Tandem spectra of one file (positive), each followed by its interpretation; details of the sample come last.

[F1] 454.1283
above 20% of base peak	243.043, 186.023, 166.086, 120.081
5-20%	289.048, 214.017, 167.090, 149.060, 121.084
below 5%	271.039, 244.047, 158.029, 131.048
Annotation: Tentative formulas, best first: C19H24N3O8S+ 0.72. Top candidate: [M+H]+ of C19H23N3O8S. If C19H24N3O8S+: fragments: 214.017 C8H8NO4S+, 186.023 C7H8NO3S+, 166.086 C9H12NO2+, 149.060 C9H9O2+, 120.081 C8H10N+. It comes off at 32 s.

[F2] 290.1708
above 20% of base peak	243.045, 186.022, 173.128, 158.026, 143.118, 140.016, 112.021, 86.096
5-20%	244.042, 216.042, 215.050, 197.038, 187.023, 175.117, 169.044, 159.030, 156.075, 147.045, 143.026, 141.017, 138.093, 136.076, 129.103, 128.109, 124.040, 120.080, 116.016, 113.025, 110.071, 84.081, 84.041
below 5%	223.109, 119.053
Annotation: The ion is C12H24N3O5+. A better scan would help confirm this. Some main peaks are unassigned, so the spectrum may be mixed. It comes off at 36 s.

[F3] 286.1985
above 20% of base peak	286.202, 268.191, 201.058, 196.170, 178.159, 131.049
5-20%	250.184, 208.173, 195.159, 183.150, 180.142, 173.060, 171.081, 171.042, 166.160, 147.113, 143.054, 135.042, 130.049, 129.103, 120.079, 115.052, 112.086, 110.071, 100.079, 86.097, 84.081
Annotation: Fragments with one fitting formula: 110.071 C5H8N3+, 84.081 C5H10N+. It comes off at 172 s.

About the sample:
Source given for the study: food metagenome
Mass spectrometer: maXis
Preparation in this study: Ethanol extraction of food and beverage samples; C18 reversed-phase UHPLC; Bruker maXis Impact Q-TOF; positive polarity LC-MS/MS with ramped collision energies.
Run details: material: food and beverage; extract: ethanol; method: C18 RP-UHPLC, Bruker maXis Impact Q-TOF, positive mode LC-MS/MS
Study: Global Foodomics dataset 3500
MassIVE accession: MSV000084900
